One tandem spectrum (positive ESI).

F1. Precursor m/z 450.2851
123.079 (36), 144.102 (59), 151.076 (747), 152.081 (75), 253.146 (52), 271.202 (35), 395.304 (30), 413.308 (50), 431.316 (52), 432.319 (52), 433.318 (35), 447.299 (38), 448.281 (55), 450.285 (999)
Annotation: Best ion formula, uncertain: C25H40NO6+. (p = 0.61). It comes off at 260 s.
Peak assignments: 450.285 = C25H40NO6+ precursor | 151.076 = C9H11O2+ | 144.102 = C7H14NO2+

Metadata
Species: Mus musculus
MS platform: Bruker impact HD (Q-TOF)
Sample: time: embryonic day 17.5; material: cecum
Project: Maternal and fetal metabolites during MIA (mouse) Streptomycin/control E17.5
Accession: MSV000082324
